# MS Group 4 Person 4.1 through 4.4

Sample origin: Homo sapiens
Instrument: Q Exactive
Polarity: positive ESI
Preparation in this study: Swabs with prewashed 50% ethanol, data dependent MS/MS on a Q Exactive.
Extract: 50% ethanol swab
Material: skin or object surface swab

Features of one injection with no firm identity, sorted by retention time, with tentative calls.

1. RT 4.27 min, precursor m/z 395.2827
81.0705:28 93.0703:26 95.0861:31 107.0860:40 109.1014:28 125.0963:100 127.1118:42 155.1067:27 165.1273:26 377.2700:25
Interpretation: Fragments with one fitting formula: 109.1014 C8H13+, 107.0860 C8H11+, 95.0861 C7H11+, 93.0703 C7H9+, 81.0705 C6H9+. Tentative formulas, best first: C20H43O5S+ (score 0.17, explains 96%). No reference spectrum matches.

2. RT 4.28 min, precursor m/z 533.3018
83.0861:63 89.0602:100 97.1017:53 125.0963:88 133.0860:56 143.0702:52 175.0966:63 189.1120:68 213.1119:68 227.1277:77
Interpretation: Fragments with one fitting formula: 97.1017 C7H13+, 89.0602 C4H9O2+, 83.0861 C6H11+. Possible markers: 89.0602 (polyethylene glycol unit). No confident formula. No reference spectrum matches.

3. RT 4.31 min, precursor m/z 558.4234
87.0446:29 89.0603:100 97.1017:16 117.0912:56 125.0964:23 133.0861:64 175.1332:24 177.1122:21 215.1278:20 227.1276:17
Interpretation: [M+NH4]+ of C27H56O10, probably PPG (9), CC(O)COC(C)COC(C)COC(C)COC(C)COC(C)COC(C)COC(C)COC(C)CO. A better scan would help confirm this. Estimated probability 0.74.
Peaks:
  m/z 87.0446 C4H7O2+
  m/z 89.0603 C4H9O2+ (piece *COC(C)CO)
  m/z 97.1017 C7H13+
  m/z 117.0912 C6H13O2+
  m/z 125.0964 C8H13O+
  m/z 175.1332 C9H19O3+
  m/z 215.1278 C11H19O4+
  m/z 227.1276 C12H19O4+
Ranked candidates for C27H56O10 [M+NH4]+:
  PPG (9), CC(O)COC(C)COC(C)COC(C)COC(C)COC(C)COC(C)COC(C)COC(C)CO: 0.74
  none of these: 0.26

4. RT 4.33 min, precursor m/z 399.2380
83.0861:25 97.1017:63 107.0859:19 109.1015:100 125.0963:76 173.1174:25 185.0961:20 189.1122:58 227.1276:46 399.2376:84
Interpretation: Ion C21H35O7+, likely [M+H]+ of C21H34O7; structure open. Estimated probability 0.73.
Peaks:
  m/z 83.0861 C6H11+
  m/z 97.1017 C7H13+
  m/z 107.0859 C8H11+
  m/z 109.1015 C8H13+
  m/z 125.0963 C8H13O+
  m/z 173.1174 C9H17O3+
  m/z 185.0961 C13H13O+
  m/z 189.1122 C9H17O4+
  m/z 227.1276 C12H19O4+
  m/z 399.2376 C21H35O7+ (precursor)

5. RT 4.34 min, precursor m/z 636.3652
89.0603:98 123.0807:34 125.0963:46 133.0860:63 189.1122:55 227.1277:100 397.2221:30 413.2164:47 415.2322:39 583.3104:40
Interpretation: Fragments with one fitting formula: 89.0603 C4H9O2+. Possible markers: 89.0603 (polyethylene glycol unit). No confident formula. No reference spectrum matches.

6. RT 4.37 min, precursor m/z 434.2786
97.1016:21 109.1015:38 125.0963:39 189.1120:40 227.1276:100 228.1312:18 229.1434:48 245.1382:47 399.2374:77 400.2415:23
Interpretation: Fragments with one fitting formula: 109.1015 C8H13+, 97.1016 C7H13+. No confident formula. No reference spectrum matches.

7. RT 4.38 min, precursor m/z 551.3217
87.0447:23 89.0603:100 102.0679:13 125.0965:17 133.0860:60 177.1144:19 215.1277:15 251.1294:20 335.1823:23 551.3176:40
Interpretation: Fragments with one fitting formula: 89.0603 C4H9O2+, 87.0447 C4H7O2+. Possible markers: 89.0603 (polyethylene glycol unit). No confident formula. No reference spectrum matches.

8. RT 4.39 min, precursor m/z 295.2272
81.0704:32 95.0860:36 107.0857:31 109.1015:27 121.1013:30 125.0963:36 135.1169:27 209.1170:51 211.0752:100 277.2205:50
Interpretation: Ion C18H31O3+, likely [M+H]+ of C18H30O3; structure open. Estimated probability 0.96.
Peaks:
  m/z 81.0704 C6H9+
  m/z 95.0860 C7H11+
  m/z 107.0857 C8H11+
  m/z 109.1015 C8H13+
  m/z 121.1013 C9H13+
  m/z 125.0963 C8H13O+
  m/z 135.1169 C10H15+
  m/z 209.1170 C12H17O3+ (C6H14 lost)

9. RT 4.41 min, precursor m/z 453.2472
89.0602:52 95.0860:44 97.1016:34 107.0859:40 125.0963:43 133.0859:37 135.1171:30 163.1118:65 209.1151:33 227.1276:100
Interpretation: Possibly a dimer of the ion at 227.1276. Fragments with one fitting formula: 135.1171 C10H15+, 107.0859 C8H11+, 97.1016 C7H13+, 95.0860 C7H11+, 89.0602 C4H9O2+. Possible markers: 89.0602 (polyethylene glycol unit). No confident formula. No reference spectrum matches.

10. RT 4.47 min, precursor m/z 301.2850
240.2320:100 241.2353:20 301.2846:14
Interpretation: Likely lauramidopropyl dimethylamine oxide, CCCCCCCCCCCC(=O)NCCC[N+](C)(C)[O-] or a close isomer (C17H36N2O2, [M+H]+). Class: Fatty Acyls. Estimated probability 0.76.
Peaks:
  m/z 240.2320 C15H30NO+ (C2H7NO lost)
  m/z 301.2846 C17H37N2O2+ (precursor)
Ranked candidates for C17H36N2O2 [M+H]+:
  lauramidopropyl dimethylamine oxide, CCCCCCCCCCCC(=O)NCCC[N+](C)(C)[O-]: 0.76
  none of these: 0.24

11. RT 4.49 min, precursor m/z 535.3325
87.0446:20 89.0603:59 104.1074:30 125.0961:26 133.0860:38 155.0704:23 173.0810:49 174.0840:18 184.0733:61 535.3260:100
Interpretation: Fragments with one fitting formula: 104.1074 C5H14NO+, 89.0603 C4H9O2+, 87.0446 C4H7O2+. Possible markers: 104.1074 (choline), 89.0603 (polyethylene glycol unit). No confident formula. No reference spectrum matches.

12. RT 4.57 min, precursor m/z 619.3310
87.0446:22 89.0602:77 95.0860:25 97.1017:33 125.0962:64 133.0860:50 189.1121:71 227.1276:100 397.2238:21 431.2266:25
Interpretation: Ion C30H51O13+, likely [M+H]+ of C30H50O13; structure open. Estimated probability 0.79.
Peaks:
  m/z 87.0446 C4H7O2+
  m/z 89.0602 C4H9O2+
  m/z 95.0860 C7H11+
  m/z 97.1017 C7H13+
  m/z 125.0962 C8H13O+
  m/z 189.1121 C9H17O4+
  m/z 227.1276 C12H19O4+
  m/z 397.2238 C21H33O7+
  m/z 431.2266 C21H35O9+

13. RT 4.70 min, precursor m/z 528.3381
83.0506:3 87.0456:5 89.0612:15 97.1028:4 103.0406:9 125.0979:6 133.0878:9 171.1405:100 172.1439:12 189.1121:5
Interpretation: Ion formula probably C24H50NO11+. A better scan would help confirm this. Some main peaks are unassigned, so the spectrum may be mixed.

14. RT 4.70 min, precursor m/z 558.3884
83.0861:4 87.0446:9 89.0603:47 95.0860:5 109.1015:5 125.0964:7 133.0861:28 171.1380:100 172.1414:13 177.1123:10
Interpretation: [M+NH4]+ of C26H52O11; best candidate, uncertain: CCCCCCCC(=O)OCCOCCOCCOCCOCCOCCOCCOCCOCCO. Estimated probability 0.60.
Peaks:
  m/z 83.0861 C6H11+
  m/z 87.0446 C4H7O2+
  m/z 89.0603 C4H9O2+
  m/z 95.0860 C7H11+
  m/z 109.1015 C8H13+
  m/z 125.0964 C8H13O+
  m/z 171.1380 C10H19O2+
Ranked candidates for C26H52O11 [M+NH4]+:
  CCCCCCCC(=O)OCCOCCOCCOCCOCCOCCOCCOCCOCCO: 0.60
  CCCCC(CC)C(=O)OCCOCCOCCOCCOCCOCCOCCOCCOCCO: 0.04
  none of these: 0.36

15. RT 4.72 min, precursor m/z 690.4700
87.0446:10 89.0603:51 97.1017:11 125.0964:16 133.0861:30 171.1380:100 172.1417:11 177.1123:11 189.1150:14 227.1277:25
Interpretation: Fragments with one fitting formula: 97.1017 C7H13+, 89.0603 C4H9O2+, 87.0446 C4H7O2+. Possible markers: 89.0603 (polyethylene glycol unit). Tentative formulas, best first: C36H69NO9P+ (score 0.44, explains 80%). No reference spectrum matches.

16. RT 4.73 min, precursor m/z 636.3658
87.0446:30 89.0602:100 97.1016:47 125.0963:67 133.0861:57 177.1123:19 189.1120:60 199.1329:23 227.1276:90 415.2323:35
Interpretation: Fragments with one fitting formula: 97.1016 C7H13+, 89.0602 C4H9O2+, 87.0446 C4H7O2+. Possible markers: 89.0602 (polyethylene glycol unit). No confident formula. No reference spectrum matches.

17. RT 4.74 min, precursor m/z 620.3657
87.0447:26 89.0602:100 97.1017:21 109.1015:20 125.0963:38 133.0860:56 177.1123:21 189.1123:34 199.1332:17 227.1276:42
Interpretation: Ion formula probably C30H54NO12+.
Peaks:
  m/z 87.0447 C4H7O2+
  m/z 89.0602 C4H9O2+
  m/z 97.1017 C7H13+
  m/z 109.1015 C8H13+
  m/z 125.0963 C8H13O+
  m/z 189.1123 C9H17O4+
  m/z 199.1332 C11H19O3+
  m/z 227.1276 C12H19O4+

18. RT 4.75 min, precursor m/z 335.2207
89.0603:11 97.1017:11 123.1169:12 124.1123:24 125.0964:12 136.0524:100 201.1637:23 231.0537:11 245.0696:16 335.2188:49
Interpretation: Ion formula probably C18H32NaO4+. A better scan would help confirm this. Estimated probability 0.66.
Peaks:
  m/z 97.1017 C7H13+
  m/z 123.1169 C9H15+
  m/z 125.0964 C8H13O+
  m/z 136.0524 C8H8O2+•
  m/z 201.1637 C15H21+
  m/z 335.2188 C18H32NaO4+ (precursor)

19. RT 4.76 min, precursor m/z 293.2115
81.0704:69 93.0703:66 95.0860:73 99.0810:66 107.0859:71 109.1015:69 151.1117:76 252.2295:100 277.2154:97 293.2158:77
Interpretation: Fragments with one fitting formula: 109.1015 C8H13+, 107.0859 C8H11+, 99.0810 C6H11O+, 95.0860 C7H11+, 93.0703 C7H9+, 81.0704 C6H9+. No confident formula. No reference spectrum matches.

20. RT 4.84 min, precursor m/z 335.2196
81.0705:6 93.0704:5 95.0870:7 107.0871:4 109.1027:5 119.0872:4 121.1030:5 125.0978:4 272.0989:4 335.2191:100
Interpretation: Ion formula probably C18H32NaO4+. A better scan would help confirm this.

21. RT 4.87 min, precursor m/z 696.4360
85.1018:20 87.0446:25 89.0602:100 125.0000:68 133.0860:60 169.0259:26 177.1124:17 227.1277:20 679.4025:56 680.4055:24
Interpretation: Ion formula probably C30H66NO16+. This spectrum alone may not be enough to confirm it. Estimated probability 0.62.
Peaks:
  m/z 85.1018 C6H13+
  m/z 87.0446 C4H7O2+
  m/z 89.0602 C4H9O2+
  m/z 227.1277 C12H19O4+

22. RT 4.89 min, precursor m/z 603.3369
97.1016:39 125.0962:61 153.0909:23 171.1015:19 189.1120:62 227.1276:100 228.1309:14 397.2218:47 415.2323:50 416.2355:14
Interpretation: Ion formula probably C30H51O12+.
Peaks:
  m/z 97.1016 C7H13+
  m/z 125.0962 C8H13O+
  m/z 153.0909 C9H13O2+
  m/z 171.1015 C9H15O3+
  m/z 189.1120 C9H17O4+
  m/z 227.1276 C12H19O4+
  m/z 397.2218 C21H33O7+
  m/z 415.2323 C21H35O8+

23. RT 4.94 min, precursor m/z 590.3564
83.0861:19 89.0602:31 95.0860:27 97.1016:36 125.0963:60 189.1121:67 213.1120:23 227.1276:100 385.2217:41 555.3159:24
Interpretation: Fragments with one fitting formula: 97.1016 C7H13+, 95.0860 C7H11+, 89.0602 C4H9O2+, 83.0861 C6H11+. Possible markers: 89.0602 (polyethylene glycol unit). No confident formula. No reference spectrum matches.

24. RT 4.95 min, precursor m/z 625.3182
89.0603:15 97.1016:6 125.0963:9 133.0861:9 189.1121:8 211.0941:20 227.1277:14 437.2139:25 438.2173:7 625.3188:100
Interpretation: Ion formula probably C30H50NaO12+.
Peaks:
  m/z 89.0603 C4H9O2+
  m/z 97.1016 C7H13+
  m/z 125.0963 C8H13O+
  m/z 189.1121 C9H17O4+
  m/z 211.0941 C9H16NaO4+
  m/z 227.1277 C12H19O4+
  m/z 437.2139 C21H34NaO8+
  m/z 625.3188 C30H50NaO12+ (precursor)

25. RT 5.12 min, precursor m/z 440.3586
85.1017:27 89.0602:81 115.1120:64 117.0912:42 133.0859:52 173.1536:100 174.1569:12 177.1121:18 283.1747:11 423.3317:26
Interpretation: Ion C22H50NO7+, likely [M+NH4]+ of C22H46O7; structure open. Class: Organooxygen compounds. A better scan would help confirm this. Estimated probability 0.83.
Peaks:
  m/z 85.1017 C6H13+
  m/z 89.0602 C4H9O2+
  m/z 115.1120 C7H15O+
  m/z 117.0912 C6H13O2+
  m/z 173.1536 C10H21O2+
  m/z 283.1747 C12H27O7+
  m/z 423.3317 C22H47O7+ (NH3 lost)
Ranked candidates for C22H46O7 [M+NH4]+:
  CCCCCCCCCCOCCOCCOCCOCCOCCOCCO: 0.37
  CC(C)CCCCCCCOCCOCCOCCOCCOCCOCCO: 0.05
  none of these: 0.58

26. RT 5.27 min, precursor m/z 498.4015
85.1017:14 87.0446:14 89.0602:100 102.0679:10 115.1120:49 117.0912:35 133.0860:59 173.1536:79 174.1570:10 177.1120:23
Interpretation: Ion C25H56NO8+, likely [M+NH4]+ of C25H52O8; structure open. Class: Organooxygen compounds. Estimated probability 0.85.
Peaks:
  m/z 85.1017 C6H13+
  m/z 87.0446 C4H7O2+
  m/z 89.0602 C4H9O2+
  m/z 115.1120 C7H15O+
  m/z 117.0912 C6H13O2+
  m/z 173.1536 C10H21O2+

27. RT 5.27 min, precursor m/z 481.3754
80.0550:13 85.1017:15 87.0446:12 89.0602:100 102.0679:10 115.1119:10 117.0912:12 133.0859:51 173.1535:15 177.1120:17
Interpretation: Ion formula probably C25H53O8+. This ion alone may not settle the call. Estimated probability 0.77.
Peaks:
  m/z 85.1017 C6H13+
  m/z 87.0446 C4H7O2+
  m/z 89.0602 C4H9O2+
  m/z 115.1119 C7H15O+
  m/z 117.0912 C6H13O2+
  m/z 173.1535 C10H21O2+

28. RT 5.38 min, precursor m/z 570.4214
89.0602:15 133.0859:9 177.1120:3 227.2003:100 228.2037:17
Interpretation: Likely CCCCCCCCCCCC(=O)OCCOCCOCCOCCOCCOCCOCCOCCO or a close isomer (C28H56O10, [M+NH4]+). Class: Fatty Acyls. Estimated probability 0.76.
Peaks:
  m/z 89.0602 C4H9O2+
  m/z 227.2003 C14H27O2+
Ranked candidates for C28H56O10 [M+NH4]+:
  CCCCCCCCCCCC(=O)OCCOCCOCCOCCOCCOCCOCCOCCO: 0.76
  none of these: 0.24

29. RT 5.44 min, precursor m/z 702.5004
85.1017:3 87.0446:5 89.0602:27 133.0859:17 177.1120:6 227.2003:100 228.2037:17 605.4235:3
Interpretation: Likely CCCCCCCCCCCC(=O)OCCOCCOCCOCCOCCOCCOCCOCCOCCOCCOCCO or a close isomer (C34H68O13, [M+NH4]+). Class: Fatty Acyls. Estimated probability 0.75.
Peaks:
  m/z 87.0446 C4H7O2+
  m/z 89.0602 C4H9O2+
  m/z 227.2003 C14H27O2+
Ranked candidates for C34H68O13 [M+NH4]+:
  CCCCCCCCCCCC(=O)OCCOCCOCCOCCOCCOCCOCCOCCOCCOCCOCCO: 0.75
  none of these: 0.25

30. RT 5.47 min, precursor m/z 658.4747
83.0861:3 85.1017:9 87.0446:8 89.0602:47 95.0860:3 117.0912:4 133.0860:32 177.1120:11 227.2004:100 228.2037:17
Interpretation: [M+NH4]+ of C32H64O12; a weak lead is CCCCCCCCCCCC(=O)OCCOCCOCCOCCOCCOCCOCCOCCOCCOCCO or something close to it. Class: Fatty Acyls. Estimated probability 0.67.
Peaks:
  m/z 85.1017 C6H13+
  m/z 87.0446 C4H7O2+
  m/z 89.0602 C4H9O2+
  m/z 227.2004 C14H27O2+
Ranked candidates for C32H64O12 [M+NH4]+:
  CCCCCCCCCCCC(=O)OCCOCCOCCOCCOCCOCCOCCOCCOCCOCCO: 0.67
  none of these: 0.33

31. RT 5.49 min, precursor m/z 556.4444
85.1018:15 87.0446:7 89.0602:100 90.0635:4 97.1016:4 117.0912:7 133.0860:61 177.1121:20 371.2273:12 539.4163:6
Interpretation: [M+NH4]+ of C28H58O9; a weak lead is Octaethylene glycol monododecyl ether, CCCCCCCCCCCCOCCOCCOCCOCCOCCOCCOCCOCCO or something close to it. Class: Organooxygen compounds. Estimated probability 0.57.
Peaks:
  m/z 85.1018 C6H13+
  m/z 87.0446 C4H7O2+
  m/z 89.0602 C4H9O2+
  m/z 97.1016 C7H13+
  m/z 117.0912 C6H13O2+
  m/z 371.2273 C16H35O9+
  m/z 539.4163 C28H59O9+ (NH3 lost)
Ranked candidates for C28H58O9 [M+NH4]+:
  Octaethylene glycol monododecyl ether, CCCCCCCCCCCCOCCOCCOCCOCCOCCOCCOCCOCCO: 0.57
  none of these: 0.43

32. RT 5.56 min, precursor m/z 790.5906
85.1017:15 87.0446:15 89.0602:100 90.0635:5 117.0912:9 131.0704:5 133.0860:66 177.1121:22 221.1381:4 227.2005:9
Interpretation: Ion C39H84NO14+, likely [M+NH4]+ of C39H80O14; structure open. Estimated probability 0.83.
Peaks:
  m/z 85.1017 C6H13+
  m/z 87.0446 C4H7O2+
  m/z 89.0602 C4H9O2+
  m/z 117.0912 C6H13O2+
  m/z 131.0704 C6H11O3+
  m/z 221.1381 C10H21O5+
  m/z 227.2005 C14H27O2+
Ranked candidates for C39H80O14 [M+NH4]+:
  CCCCCCCCCCCCCOCCOCCOCCOCCOCCOCCOCCOCCOCCOCCOCCOCCOCCO: 0.45
  CC(C)CCCCCCCCCCOCCOCCOCCOCCOCCOCCOCCOCCOCCOCCOCCOCCOCCO: 0.05
  none of these: 0.50

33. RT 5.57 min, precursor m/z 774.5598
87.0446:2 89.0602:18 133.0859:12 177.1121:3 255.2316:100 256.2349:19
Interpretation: Likely CCCCCCCCCCCCCC(=O)OCCOCCOCCOCCOCCOCCOCCOCCOCCOCCOCCOCCO or a close isomer (C38H76O14, [M+NH4]+). Estimated probability 0.71.
Peaks:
  m/z 89.0602 C4H9O2+
  m/z 255.2316 C16H31O2+
Ranked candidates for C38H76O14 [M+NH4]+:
  CCCCCCCCCCCCCC(=O)OCCOCCOCCOCCOCCOCCOCCOCCOCCOCCOCCOCCO: 0.71
  none of these: 0.29

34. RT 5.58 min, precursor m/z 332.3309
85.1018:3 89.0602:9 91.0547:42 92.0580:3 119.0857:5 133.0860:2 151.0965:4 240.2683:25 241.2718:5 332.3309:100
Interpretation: Likely Benzyl-dimethyl-tetradecylammonium, CCCCCCCCCCCCCC[N+](C)(C)Cc1ccccc1 or a close isomer (C23H42N, [M]+). Class: Benzene and substituted derivatives. Estimated probability 0.79.
Peaks:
  m/z 85.1018 C6H13+
  m/z 91.0547 C7H7+
  m/z 119.0857 C9H11+
  m/z 240.2683 C16H34N+ (C7H8 lost)
  m/z 332.3309 C23H42N+ (precursor)
Ranked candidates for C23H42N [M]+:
  Benzyl-dimethyl-tetradecylammonium, CCCCCCCCCCCCCC[N+](C)(C)Cc1ccccc1: 0.79
  none of these: 0.21
